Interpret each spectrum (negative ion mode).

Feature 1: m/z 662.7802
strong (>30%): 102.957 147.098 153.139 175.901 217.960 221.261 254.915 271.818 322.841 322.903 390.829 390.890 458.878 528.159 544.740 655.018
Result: Likely inorganic or metal-containing ion. The spectrum may be mixed. tR 0.9 min. CE 35.

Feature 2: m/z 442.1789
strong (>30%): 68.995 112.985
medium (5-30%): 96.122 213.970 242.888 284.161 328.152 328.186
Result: Ion formula probably C26H24N3O4-. This ion alone may not settle the call. Some main peaks are unassigned, so the spectrum may be mixed. tR 1.6 min. CE 35.

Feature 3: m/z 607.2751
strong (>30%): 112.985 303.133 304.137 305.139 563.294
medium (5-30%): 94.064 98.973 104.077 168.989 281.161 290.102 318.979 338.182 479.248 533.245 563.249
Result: Candidate ion formulas, none certain: C34H38F3N4OS-, score 0.14. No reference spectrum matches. tR 1.7 min. CE 35.

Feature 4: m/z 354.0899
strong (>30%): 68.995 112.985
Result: Ion formula probably C20H17ClNO3-. This ion alone may not settle the call. Some main peaks are unassigned, so the spectrum may be mixed. The spectrum may be mixed. tR 1.7 min. CE 35.

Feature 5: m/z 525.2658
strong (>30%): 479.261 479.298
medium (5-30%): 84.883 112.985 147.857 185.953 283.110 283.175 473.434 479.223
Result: Mass differences fit CH2O2 to 479.261, C2H6O to 479.223. No formula scored well. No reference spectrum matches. tR 1.7 min. CE 35.

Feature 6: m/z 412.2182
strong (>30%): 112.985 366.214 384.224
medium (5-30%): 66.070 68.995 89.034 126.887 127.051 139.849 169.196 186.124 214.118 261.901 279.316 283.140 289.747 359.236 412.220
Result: Mass differences fit CO to 384.224, CH2O2 to 366.214. No formula scored well. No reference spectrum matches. tR 1.8 min. CE 35.

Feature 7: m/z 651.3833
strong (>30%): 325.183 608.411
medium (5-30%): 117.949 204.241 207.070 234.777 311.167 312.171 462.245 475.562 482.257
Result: The ion is C32H57O13-. What was isolated is the M+2 isotope of that ion. tR 1.9 min. CE 35.

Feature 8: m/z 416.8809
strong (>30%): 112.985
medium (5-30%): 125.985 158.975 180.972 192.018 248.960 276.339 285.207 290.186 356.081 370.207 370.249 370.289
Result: Reads as salt cluster ion (C6H6O12Na3K2-). tR 1.9 min. CE 35.

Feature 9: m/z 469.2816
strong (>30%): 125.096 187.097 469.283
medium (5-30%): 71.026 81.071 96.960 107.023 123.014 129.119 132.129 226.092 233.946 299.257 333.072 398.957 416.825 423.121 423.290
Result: No formula scored well. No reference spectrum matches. The spectrum may be mixed. tR 2.1 min. CE 35.

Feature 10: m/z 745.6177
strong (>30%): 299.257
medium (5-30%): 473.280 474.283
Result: Candidate ion formulas, none certain: C43H85O9-, score 0.45. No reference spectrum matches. tR 2.1 min. CE 35.

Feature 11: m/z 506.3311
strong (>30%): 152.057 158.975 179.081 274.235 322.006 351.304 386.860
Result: Ion formula probably C25H48NO9-. May be an in-source fragment. tR 2.4 min. CE 35.

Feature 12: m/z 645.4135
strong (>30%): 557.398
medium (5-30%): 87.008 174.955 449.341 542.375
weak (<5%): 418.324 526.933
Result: Candidate ion formulas, none certain: C41H57O6-, score 0.24. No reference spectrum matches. tR 2.7 min. CE 35.

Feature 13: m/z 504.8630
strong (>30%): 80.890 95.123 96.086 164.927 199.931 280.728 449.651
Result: Likely inorganic or metal-containing ion. The spectrum may be mixed. tR 2.8 min. CE 35.

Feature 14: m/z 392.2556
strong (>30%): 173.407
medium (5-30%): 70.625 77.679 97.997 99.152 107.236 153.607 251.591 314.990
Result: Ion formula probably C19H39NO5P-. This ion alone may not settle the call. Some main peaks are unassigned, so the spectrum may be mixed. tR 2.8 min. CE 35.

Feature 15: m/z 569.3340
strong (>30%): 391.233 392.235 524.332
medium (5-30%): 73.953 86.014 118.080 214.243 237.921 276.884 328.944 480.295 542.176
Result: Candidate ion formulas, none certain: C29H50N2O7P-, score 0.11. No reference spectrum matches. tR 2.8 min. CE 35.

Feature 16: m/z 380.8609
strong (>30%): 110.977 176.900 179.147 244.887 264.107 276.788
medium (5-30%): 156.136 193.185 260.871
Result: Likely inorganic or metal-containing ion. The spectrum may be mixed. tR 3.1 min. CE 35.

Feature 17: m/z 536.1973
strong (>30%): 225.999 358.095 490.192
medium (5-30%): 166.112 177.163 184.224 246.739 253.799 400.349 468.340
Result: Mass differences fit CH2O2 to 490.192. Candidate ion formulas, none certain: C22H34NO14-, score 0.67. Under C22H34NO14-: peaks explained: 490.192 C21H32NO12-, 358.095 C11H20NO12-, 177.163 C13H21-. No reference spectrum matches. tR 3.4 min. CE 35.

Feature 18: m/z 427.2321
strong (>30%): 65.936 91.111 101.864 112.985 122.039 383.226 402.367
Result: Ion formula probably C22H35O8-. A better scan would help confirm this. Some main peaks are unassigned, so the spectrum may be mixed. tR 3.6 min. CE 35.

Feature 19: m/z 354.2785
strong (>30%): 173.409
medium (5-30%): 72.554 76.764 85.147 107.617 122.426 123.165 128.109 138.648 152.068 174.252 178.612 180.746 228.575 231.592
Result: The ion is C24H36NO-. A better scan would help confirm this. Some main peaks are unassigned, so the spectrum may be mixed. tR 3.7 min. CE 35.

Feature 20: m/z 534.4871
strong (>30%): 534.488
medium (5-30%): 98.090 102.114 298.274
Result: Ion formula probably C34H64NO3-. A better scan would help confirm this. tR 3.7 min. CE 35.
Annotated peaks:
534.488 = precursor
298.274 = C18H36NO2-

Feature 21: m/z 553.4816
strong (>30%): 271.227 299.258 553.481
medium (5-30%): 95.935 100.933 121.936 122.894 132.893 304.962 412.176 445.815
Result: [M-H]- of C34H66O5; a weak lead is 11-(11-hydroxyhexadecanoyloxy)octadecanoic acid, CCCCCCCC(CCCCCCCCCC(=O)O)OC(=O)CCCCCCCCCC(O)CCCCC or something close to it. tR 3.8 min. CE 35.
Chance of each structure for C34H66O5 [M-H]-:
11-(11-hydroxyhexadecanoyloxy)octadecanoic acid, CCCCCCCC(CCCCCCCCCC(=O)O)OC(=O)CCCCCCCCCC(O)CCCCC 62%
other 38%
Annotated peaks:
553.481 = precursor
299.258 = C18H35O3-
271.227 = C16H31O3-

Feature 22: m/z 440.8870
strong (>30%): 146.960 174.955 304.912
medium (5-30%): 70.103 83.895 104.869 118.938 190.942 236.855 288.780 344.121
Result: Likely inorganic or metal-containing ion. The spectrum may be mixed. tR 3.8 min. CE 35.

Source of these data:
Species: Homo sapiens
Mass spectrometer: Obitrap ID-X Tribrid
Method: HILIC, negative ESI, metabolomics
Decomposition stage: Skeletonised
Time: 790 days post-mortem
Material: tibial bone
Clinical group: deceased body donor
Dataset: The “ForensOMICS” approach to forensic post-mortem interval estimation: combining metabolomics, lipidomics and proteomics for the analysis human skeletal remains
Repository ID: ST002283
